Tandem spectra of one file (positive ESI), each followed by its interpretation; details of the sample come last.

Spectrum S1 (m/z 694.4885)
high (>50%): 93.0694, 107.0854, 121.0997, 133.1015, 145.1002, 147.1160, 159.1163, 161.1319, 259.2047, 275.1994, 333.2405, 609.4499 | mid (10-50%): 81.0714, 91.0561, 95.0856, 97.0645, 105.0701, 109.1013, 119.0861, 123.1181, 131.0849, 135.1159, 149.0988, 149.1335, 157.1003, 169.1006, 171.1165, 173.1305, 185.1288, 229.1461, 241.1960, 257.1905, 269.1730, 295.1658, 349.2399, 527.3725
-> Small ions: 171.1165 C13H15+, 149.1335 C11H17+, 133.1015 C10H13+, 123.1181 C9H15+, 119.0861 C9H11+, 109.1013 C8H13+, 107.0854 C8H11+, 105.0701 C8H9+, 95.0856 C7H11+. Retention time: 727 s.

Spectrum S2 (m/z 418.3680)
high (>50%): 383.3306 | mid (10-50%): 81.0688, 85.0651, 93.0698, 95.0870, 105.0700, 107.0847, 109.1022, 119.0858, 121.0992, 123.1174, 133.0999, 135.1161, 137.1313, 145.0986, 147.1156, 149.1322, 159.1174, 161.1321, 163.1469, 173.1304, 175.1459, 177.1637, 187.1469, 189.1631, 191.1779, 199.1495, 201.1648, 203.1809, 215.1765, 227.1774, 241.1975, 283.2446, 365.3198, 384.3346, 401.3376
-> Likely formula C27H44O2 ([M+NH4]+, ion C27H48NO2+). Retention time: 722 s.
Peak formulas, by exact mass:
- 81.0688 = C6H9+
- 85.0651 = C5H9O+
- 93.0698 = C7H9+
- 105.0700 = C8H9+
- 107.0847 = C8H11+
- 109.1022 = C8H13+
- 119.0858 = C9H11+
- 123.1174 = C9H15+
- 135.1161 = C10H15+
- 137.1313 = C10H17+
- 147.1156 = C11H15+
- 149.1322 = C11H17+
- 159.1174 = C12H15+
- 161.1321 = C12H17+
- 163.1469 = C12H19+
- 177.1637 = C13H21+
- 187.1469 = C14H19+
- 189.1631 = C14H21+
- 191.1779 = C14H23+
- 199.1495 = C15H19+
- 201.1648 = C15H21+
- 203.1809 = C15H23+
- 365.3198 = C27H41+ loss of 2 H2O + NH3
- 383.3306 = C27H43O+ loss of H2O + NH3

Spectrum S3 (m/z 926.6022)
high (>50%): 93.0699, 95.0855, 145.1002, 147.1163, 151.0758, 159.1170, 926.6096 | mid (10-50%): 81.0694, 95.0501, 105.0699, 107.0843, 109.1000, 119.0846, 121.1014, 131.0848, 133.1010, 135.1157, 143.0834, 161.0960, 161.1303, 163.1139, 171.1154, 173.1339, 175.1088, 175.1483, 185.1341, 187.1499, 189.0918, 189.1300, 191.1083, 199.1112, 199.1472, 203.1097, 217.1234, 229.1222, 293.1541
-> Small ions: 159.1170 C12H15+, 133.1010 C10H13+, 121.1014 C9H13+, 105.0699 C8H9+, 95.0855 C7H11+, 95.0501 C6H7O+, 93.0699 C7H9+. Retention time: 728 s.

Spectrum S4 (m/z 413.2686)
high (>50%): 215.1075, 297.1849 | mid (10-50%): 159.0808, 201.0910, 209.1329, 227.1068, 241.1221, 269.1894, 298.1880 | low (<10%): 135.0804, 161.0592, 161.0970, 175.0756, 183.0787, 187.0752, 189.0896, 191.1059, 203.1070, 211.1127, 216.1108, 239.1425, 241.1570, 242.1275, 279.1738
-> Likely formula C26H36O4 ([M+H]+, ion C26H37O4+). Retention time: 739 s.
Peak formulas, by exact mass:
- 159.0808 = C11H11O+
- 161.0592 = C10H9O2+
- 161.0970 = C11H13O+
- 187.0752 = C12H11O2+
- 189.0896 = C12H13O2+
- 191.1059 = C12H15O2+
- 201.0910 = C13H13O2+
- 203.1070 = C13H15O2+
- 209.1329 = C16H17+
- 215.1075 = C14H15O2+
- 227.1068 = C15H15O2+
- 241.1221 = C16H17O2+
- 241.1570 = C17H21O+
- 269.1894 = C19H25O+
- 279.1738 = C20H23O+
- 297.1849 = C20H25O2+

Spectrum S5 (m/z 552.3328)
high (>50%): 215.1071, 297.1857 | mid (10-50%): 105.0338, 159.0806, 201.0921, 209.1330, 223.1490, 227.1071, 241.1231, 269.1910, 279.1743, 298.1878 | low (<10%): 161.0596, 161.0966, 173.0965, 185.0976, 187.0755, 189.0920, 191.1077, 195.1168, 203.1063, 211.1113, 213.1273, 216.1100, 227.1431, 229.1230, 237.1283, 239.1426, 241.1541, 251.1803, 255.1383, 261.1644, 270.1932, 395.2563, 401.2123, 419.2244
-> Tentative formulas, best first: C33H46NO6+ (score 0.52, explains 93%); C26H50NO11+ (score 0.29, explains 97%); C26H51NO9P+ (score 0.10, explains 97%). Under C33H46NO6+: peaks explained: 297.1857 C20H25O2+, 279.1743 C20H23O+, 269.1910 C19H25O+, 261.1644 C20H21+, 255.1383 C17H19O2+, 251.1803 C19H23+, 241.1231 C16H17O2+, 239.1426 C17H19O+, 237.1283 C17H17O+, 229.1230 C15H17O2+, 227.1431 C16H19O+, 227.1071 C15H15O2+, 223.1490 C17H19+, 215.1071 C14H15O2+, 213.1273 C15H17O+, 211.1113 C15H15O+, 209.1330 C16H17+, 203.1063 C13H15O2+, 201.0921 C13H13O2+, 195.1168 C15H15+, 191.1077 C12H15O2+, 187.0755 C12H11O2+, 173.0965 C12H13O+, 161.0966 C11H13O+, 161.0596 C10H9O2+, 159.0806 C11H11O+, 105.0338 C7H5O+. Retention time: 738 s.

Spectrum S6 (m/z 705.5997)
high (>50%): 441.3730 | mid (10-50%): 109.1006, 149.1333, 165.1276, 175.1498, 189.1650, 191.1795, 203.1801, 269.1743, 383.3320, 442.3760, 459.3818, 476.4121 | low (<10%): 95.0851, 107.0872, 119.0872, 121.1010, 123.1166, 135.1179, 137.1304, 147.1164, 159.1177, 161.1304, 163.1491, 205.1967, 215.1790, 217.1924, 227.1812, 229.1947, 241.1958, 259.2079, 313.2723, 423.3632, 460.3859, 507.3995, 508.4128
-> Small ions: 163.1491 C12H19+, 159.1177 C12H15+, 149.1333 C11H17+, 147.1164 C11H15+, 135.1179 C10H15+, 123.1166 C9H15+, 121.1010 C9H13+, 95.0851 C7H11+. Retention time: 735 s.

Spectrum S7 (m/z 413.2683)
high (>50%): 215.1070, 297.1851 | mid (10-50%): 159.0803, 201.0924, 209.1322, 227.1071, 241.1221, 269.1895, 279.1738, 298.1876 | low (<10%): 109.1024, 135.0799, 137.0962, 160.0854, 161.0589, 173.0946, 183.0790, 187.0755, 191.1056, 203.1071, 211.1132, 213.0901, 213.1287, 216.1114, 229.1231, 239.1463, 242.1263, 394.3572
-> Likely formula C26H36O4 ([M+H]+, ion C26H37O4+). Retention time: 738 s.
Peak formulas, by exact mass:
- 137.0962 = C9H13O+
- 159.0803 = C11H11O+
- 161.0589 = C10H9O2+
- 187.0755 = C12H11O2+
- 191.1056 = C12H15O2+
- 201.0924 = C13H13O2+
- 203.1071 = C13H15O2+
- 209.1322 = C16H17+
- 211.1132 = C15H15O+
- 213.0901 = C14H13O2+
- 215.1070 = C14H15O2+
- 227.1071 = C15H15O2+
- 241.1221 = C16H17O2+
- 269.1895 = C19H25O+
- 279.1738 = C20H23O+
- 297.1851 = C20H25O2+

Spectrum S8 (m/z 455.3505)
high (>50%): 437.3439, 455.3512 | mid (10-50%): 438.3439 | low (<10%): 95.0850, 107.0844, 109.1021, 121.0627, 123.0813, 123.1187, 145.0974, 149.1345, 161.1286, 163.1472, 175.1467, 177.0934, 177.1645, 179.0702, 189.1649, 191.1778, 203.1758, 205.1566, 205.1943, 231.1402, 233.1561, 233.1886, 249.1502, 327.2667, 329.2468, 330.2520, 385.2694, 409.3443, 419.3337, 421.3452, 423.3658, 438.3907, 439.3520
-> Likely formula C30H46O3 ([M+H]+, ion C30H47O3+). Retention time: 737 s.
Peak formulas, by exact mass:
- 95.0850 = C7H11+
- 107.0844 = C8H11+
- 109.1021 = C8H13+
- 179.0702 = C10H11O3+
- 189.1649 = C14H21+
- 205.1943 = C15H25+
- 233.1886 = C16H25O+
- 249.1502 = C15H21O3+
- 327.2667 = C23H35O+
- 329.2468 = C22H33O2+
- 409.3443 = C29H45O+ loss of CH2O2
- 419.3337 = C30H43O+ loss of 2 H2O
- 437.3439 = C30H45O2+ loss of H2O
- 455.3512 = precursor

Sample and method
Source: Euphorbia cyparissias
Mass spectrometer: Maxis II q-TOF
Preparation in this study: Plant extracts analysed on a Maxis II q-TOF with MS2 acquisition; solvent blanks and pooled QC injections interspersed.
Data set: Various plant parts
Repository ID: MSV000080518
